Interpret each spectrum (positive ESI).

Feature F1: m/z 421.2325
93.072	6
120.968	5	C2H2O4P+
141.085	12
146.981	25	C2H5NaO4P+
147.986	6
169.995	8
221.055	53	C6H15NaO5P+
222.059	5
244.116	7
250.909	6
290.021	6
290.087	6
320.016	5
321.142	42	C12H27NaO6P+
322.140	6
339.230	7
353.182	5
355.213	5
375.331	6
397.768	5
419.391	6
421.229	100	C18H39NaO7P+ (precursor)
Tentatively Tri(butoxyethyl)phosphate, CCCCOCCOP(=O)(OCCOCCCC)OCCOCCCC (C18H39O7P, [M+Na]+). Class: Organic phosphoric acids and derivatives. (p = 0.58). Elutes at 6.7 min.
Candidates for C18H39O7P [M+Na]+, with the chance of each: Tri(butoxyethyl)phosphate, CCCCOCCOP(=O)(OCCOCCCC)OCCOCCCC: 0.61 | none of these: 0.39

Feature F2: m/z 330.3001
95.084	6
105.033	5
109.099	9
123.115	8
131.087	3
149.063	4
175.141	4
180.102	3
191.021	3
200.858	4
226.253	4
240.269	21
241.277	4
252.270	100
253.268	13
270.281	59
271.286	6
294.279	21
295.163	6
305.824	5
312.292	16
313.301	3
Ion formula C19H40NO3+; adduct and structure open. This scan alone may not settle the call. Elutes at 6.9 min.

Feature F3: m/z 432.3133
104.052	24
107.015	18	C3H7O2S+
120.012	19
132.049	9
133.032	28	C5H9O2S+
135.117	10	C10H15+
150.056	31
160.043	10	C6H10NO2S+
175.147	12
179.037	100	C6H11O4S+
185.131	12
196.063	51	C6H14NO4S+
197.117	11	C11H17O3+
199.118	9
256.266	15
280.269	15
326.270	44	C19H36NO3+
358.244	23
366.302	49
367.304	16
373.966	11
397.237	11
Ion formula C23H46NO4S+; adduct and structure open. This scan alone may not settle the call. (p = 0.94). Elutes at 6.9 min.

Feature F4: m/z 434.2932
105.006	9
107.015	8	C3H7O2S+
109.102	10
120.012	23
133.032	10	C5H9O2S+
160.044	6
169.027	7
178.049	10
179.038	100	C6H11O4S+
180.040	13
196.065	22
197.121	7
208.044	8
255.215	10
256.265	13
273.220	25	C19H29O+
280.263	20	C18H34NO+
302.812	8
313.274	19	C19H37O3+
326.268	38	C19H36NO3+
327.275	11
358.244	11
C22H44NO5S+; most likely C22H43NO5S as [M+H]+. No structure assigned. This scan alone may not settle the call. (p = 0.73). Elutes at 6.9 min.
Candidates for C22H43NO5S [M+H]+, with the chance of each: CCCCCCCCCCCCCCCC(=O)NC(CSCC(O)CO)C(=O)O: 0.28 | CCCCCCCCCCCCCCCC(=O)NC(CSC(C)C(O)O)C(=O)O: 0.07 | 4-ethylsulfonyl-2-(hexadecanoylamino)butanoic acid, CCCCCCCCCCCCCCCC(=O)NC(CCS(=O)(=O)CC)C(=O)O: 0.04 | none of these: 0.61

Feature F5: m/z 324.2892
81.068	1
82.065	2
108.085	1
184.206	1
252.269	10
264.269	100	C18H34N+
265.271	19
266.274	2
282.278	3
Likely the lipid Cer 20:1;O2 (C20H39NO3, [M+H-H2O]+). (p = 0.74). Elutes at 7.0 min.

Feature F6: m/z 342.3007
96.081	2
252.268	11	C17H34N+
253.272	2
264.269	100	C18H34N+
265.271	21
266.274	2
282.279	2
Best ion formula, uncertain: C20H40NO3+. This ion alone may not settle the call. (p = 0.88). Elutes at 7.0 min.

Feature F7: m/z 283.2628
79.053	15	C6H7+
81.070	18	C6H9+
91.055	22
93.070	68	C7H9+
95.085	71	C7H11+
97.064	47	C6H9O+
97.100	36	C7H13+
105.069	13	C8H9+
107.086	100	C8H11+
109.101	44	C8H13+
111.079	25	C7H11O+
111.117	12	C8H15+
121.100	79	C9H13+
123.117	17	C9H15+
125.094	23
135.116	83	C10H15+
139.111	22	C9H15O+
149.131	45	C11H17+
163.147	33
177.165	22
191.180	14
247.242	12	C18H31+
C18H35O2+; most likely C18H34O2 as [M+H]+. No structure assigned. (p = 0.87). Elutes at 7.1 min.

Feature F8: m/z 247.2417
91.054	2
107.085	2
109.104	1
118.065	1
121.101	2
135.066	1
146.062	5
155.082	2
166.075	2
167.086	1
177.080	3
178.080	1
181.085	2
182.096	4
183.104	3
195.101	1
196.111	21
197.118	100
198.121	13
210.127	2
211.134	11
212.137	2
Best ion formula, uncertain: C18H31+. This ion alone may not settle the call. Some main peaks are unassigned, so the spectrum may be mixed. Elutes at 7.1 min.

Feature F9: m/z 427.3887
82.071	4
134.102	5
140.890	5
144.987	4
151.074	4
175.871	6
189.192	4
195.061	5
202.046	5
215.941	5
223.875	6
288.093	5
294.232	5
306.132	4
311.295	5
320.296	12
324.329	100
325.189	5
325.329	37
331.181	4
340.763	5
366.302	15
Ion formula C25H51N2O3+; adduct and structure open. This scan alone may not settle the call. Some main peaks are unassigned, so the spectrum may be mixed. Elutes at 7.2 min.

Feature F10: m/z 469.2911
97.102	7	C7H13+
98.984	65	H4O4P+
115.041	5
124.997	5
155.010	100	C3H8O5P+
156.092	6
173.016	9
173.137	5
175.145	7
183.102	7	C10H15O3+
188.071	12
194.081	5
197.121	12
199.146	6
207.907	7
221.151	8
229.048	6	C6H14O7P+
251.028	5
257.235	6
402.736	5
405.173	5
466.358	13
Best ion formula, uncertain: C22H46O8P+. This scan alone may not settle the call. (p = 0.70). Elutes at 7.2 min.

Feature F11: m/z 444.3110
93.071	3
119.048	22	C8H7O+
123.043	28	C7H7O2+
136.076	100	C8H10NO+
137.080	7
147.045	6
147.100	3
165.016	3
165.056	60	C12H7N+•
166.062	10
167.019	4
177.008	4
182.080	38	C9H12NO3+
211.134	4
215.057	4
235.035	4
271.089	4
355.211	4
371.191	4
372.197	4
441.299	11
442.306	8
C27H42NO4+; most likely C27H41NO4 as [M+H]+. No structure assigned. Class: Carboxylic acids and derivatives. This scan alone may not settle the call. (p = 0.83). Elutes at 7.2 min.

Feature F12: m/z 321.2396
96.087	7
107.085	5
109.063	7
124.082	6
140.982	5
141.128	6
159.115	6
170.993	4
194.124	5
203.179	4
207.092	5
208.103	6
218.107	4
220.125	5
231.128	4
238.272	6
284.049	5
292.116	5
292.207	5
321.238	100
Ion formula C18H34NaO3+; adduct and structure open. This ion alone may not settle the call. Elutes at 7.3 min.

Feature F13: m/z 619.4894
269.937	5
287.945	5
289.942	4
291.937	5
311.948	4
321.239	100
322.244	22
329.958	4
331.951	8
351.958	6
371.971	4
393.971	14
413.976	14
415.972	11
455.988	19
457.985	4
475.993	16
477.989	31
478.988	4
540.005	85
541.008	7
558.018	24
Ion formula C36H68NaO6+; adduct and structure open. Some main peaks are unassigned, so the spectrum may be mixed. Elutes at 7.3 min.

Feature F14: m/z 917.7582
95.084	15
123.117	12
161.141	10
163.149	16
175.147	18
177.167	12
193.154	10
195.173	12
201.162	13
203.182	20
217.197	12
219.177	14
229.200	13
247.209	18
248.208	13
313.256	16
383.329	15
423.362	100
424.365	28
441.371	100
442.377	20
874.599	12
Best ion formula, uncertain: C60H101O6+. Elutes at 7.4 min.

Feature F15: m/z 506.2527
93.068	2
103.054	3
105.070	100	C8H9+
106.075	3
111.041	6
119.048	27	C8H7O+
120.054	3
121.063	11
122.069	2
129.057	3
131.008	1
131.083	3
143.087	3
157.102	4
163.075	3
185.097	2
186.094	2
249.113	51	C14H17O4+
250.112	4
378.346	2
465.336	7
489.221	2
Tentatively Cc1ccc(C2OCC(C3OC(c4ccc(C)cc4)OC4COC(c5ccc(C)cc5)OC43)O2)cc1 or a related isomer (C30H32O6, [M+NH4]+). (p = 0.51). Elutes at 7.5 min.
Candidates for C30H32O6 [M+NH4]+, with the chance of each: Cc1ccc(C2OCC(C3OC(c4ccc(C)cc4)OC4COC(c5ccc(C)cc5)OC43)O2)cc1: 0.19 | none of these: 0.81

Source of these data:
Species: Mus musculus
Acquired on: impact
Method: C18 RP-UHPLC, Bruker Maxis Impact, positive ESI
Material: caecum tissue
Health: healthy
Extract: methanol-water (1:1)
Data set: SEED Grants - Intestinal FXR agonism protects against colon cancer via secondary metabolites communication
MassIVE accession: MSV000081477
